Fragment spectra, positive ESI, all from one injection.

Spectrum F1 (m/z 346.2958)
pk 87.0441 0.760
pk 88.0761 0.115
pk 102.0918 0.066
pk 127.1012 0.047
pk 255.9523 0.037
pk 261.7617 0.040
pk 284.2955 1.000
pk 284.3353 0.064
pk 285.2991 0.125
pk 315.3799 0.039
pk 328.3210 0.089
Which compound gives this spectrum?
Tentative composition C19H40NO4+. Another ion of the same compound would help confirm this. Estimated probability 0.61. The spectrum may be mixed. Elutes at 332 s. CE 30.
Peak formulas, by exact mass: 87.0441 C4H7O2+; 88.0761 C4H10NO+; 102.0918 C5H12NO+; 284.2955 C18H38NO+ (loss of CH2O3)

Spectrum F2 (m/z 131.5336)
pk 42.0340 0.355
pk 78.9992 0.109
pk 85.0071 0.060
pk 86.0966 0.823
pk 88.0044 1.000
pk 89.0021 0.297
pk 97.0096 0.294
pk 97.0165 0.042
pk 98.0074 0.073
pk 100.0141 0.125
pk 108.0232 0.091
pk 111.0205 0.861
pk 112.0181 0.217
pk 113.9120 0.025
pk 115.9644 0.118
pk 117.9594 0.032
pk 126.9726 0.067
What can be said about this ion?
Not annotated. The spectrum may be mixed. Elutes at 334 s. CE 30.

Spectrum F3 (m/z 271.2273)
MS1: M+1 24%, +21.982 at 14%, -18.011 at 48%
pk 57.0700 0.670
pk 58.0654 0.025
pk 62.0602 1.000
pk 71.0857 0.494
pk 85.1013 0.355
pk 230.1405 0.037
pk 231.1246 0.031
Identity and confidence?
Small ions: 85.1013 C6H13+, 71.0857 C5H11+, 62.0602 C2H8NO+, 57.0700 C4H9+. Elutes at 335 s. CE 30.

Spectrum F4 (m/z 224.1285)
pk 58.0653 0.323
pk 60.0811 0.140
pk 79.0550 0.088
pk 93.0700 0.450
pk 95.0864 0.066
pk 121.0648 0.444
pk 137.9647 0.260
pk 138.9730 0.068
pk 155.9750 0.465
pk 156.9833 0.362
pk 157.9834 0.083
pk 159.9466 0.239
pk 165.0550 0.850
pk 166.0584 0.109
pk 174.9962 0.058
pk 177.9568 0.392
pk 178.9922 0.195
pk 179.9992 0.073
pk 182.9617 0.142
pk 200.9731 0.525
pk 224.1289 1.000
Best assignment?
The ion is C12H18NO3+. The spectrum may be mixed. Elutes at 335 s. CE 30.

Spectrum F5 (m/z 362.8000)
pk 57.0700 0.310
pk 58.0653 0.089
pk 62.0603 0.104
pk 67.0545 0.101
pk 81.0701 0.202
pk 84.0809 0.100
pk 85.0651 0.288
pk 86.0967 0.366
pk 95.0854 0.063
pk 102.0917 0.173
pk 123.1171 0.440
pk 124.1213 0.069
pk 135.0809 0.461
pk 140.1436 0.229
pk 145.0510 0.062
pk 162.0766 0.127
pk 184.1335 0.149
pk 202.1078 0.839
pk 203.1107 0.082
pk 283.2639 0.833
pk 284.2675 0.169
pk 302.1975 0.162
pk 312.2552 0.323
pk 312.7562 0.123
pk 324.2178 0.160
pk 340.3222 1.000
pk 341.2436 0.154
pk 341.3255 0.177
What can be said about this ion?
Small ions: 162.0766 C6H12NO4+, 145.0510 C7H5N4+, 140.1436 C9H18N+, 135.0809 C9H11O+, 123.1171 C9H15+, 102.0917 C5H12NO+, 95.0854 C7H11+, 86.0967 C5H12N+, 85.0651 C5H9O+, 84.0809 C5H10N+, 81.0701 C6H9+, 67.0545 C5H7+, 62.0603 C2H8NO+, 58.0653 C3H8N+, 57.0700 C4H9+. Commonly read as 86.0967 (leucine or isoleucine immonium), though other structures fit. The spectrum may be mixed. Elutes at 338 s. CE 30.

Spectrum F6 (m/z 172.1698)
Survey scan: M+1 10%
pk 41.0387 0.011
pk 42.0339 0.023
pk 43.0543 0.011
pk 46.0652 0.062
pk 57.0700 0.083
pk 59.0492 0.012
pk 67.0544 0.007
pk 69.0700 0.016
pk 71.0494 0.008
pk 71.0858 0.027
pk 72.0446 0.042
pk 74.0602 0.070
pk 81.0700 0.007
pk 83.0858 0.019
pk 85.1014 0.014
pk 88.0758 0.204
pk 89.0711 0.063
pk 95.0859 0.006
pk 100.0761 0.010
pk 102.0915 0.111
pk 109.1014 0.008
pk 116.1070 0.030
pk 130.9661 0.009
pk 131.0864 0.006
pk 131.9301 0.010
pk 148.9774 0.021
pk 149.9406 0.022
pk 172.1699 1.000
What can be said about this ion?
[M+H]+ of C10H21NO, probably Decanamide, CCCCCCCCCC(N)=O. Estimated probability 0.71. Elutes at 340 s. CE 30.
Possible structures for C10H21NO [M+H]+ (probability): Decanamide, CCCCCCCCCC(N)=O: 0.71; none of these: 0.29
Peak formulas, by exact mass: 41.0387 C3H5+; 42.0339 C2H4N+; 43.0543 C3H7+; 46.0652 C2H8N+; 57.0700 C4H9+ (piece *CCCC); 59.0492 C3H7O+; 69.0700 C5H9+; 71.0494 C4H7O+; 71.0858 C5H11+ (piece *CCCCC); 72.0446 C3H6NO+; 74.0602 C3H8NO+ (loss of C7H14); 83.0858 C6H11+ (loss of C4H11NO); 85.1014 C6H13+ (piece *CCCCCC); 88.0758 C4H10NO+ (piece *CCCC(N)=O); 100.0761 C5H10NO+ (piece *CCCCC(N)=O); 102.0915 C5H12NO+ (piece *CCCCC(N)=O); 109.1014 C8H13+ (loss of C2H9NO); 116.1070 C6H14NO+ (piece *CCCCCC(N)=O); 172.1699 C10H22NO+ precursor

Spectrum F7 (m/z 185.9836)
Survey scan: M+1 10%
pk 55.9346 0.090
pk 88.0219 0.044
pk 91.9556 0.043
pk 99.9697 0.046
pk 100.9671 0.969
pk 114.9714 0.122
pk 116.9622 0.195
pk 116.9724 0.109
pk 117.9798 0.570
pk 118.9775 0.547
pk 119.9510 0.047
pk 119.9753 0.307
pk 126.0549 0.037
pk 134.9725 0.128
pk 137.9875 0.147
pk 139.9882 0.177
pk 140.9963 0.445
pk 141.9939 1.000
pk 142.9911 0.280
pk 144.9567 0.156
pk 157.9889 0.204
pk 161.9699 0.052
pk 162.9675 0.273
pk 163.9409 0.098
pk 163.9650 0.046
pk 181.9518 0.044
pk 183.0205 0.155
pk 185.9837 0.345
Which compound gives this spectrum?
Likely inorganic or metal-containing ion. Estimated probability 0.80. Elutes at 341 s. CE 30.

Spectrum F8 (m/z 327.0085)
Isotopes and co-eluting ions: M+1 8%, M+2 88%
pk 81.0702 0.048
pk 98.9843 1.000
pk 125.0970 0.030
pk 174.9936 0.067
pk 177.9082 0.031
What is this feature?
Tentatively Tris(1-chloro-2-propyl)phosphate, CC(CCl)OP(=O)(OC(C)CCl)OC(C)CCl or a related isomer (C9H18Cl3O4P, [M+H]+). Estimated probability 0.56. Elutes at 344 s. CE 30.
Possible structures for C9H18Cl3O4P [M+H]+ (probability): Tris(1-chloro-2-propyl)phosphate, CC(CCl)OP(=O)(OC(C)CCl)OC(C)CCl: 0.42; Tris(2-chloropropyl) phosphate, CC(Cl)COP(=O)(OCC(C)Cl)OCC(C)Cl: 0.09; none of these: 0.49
Peak formulas, by exact mass: 81.0702 C6H9+

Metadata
Mass spectrometer: Thermo Orbitrap Exploris 120
Material: sterilized milk culture
Treatment: psychrophilic isolate inoculated, 6.5 C for 10 days
Strain: isolate B61
Method: positive ion mode
Group: psychrophile
Run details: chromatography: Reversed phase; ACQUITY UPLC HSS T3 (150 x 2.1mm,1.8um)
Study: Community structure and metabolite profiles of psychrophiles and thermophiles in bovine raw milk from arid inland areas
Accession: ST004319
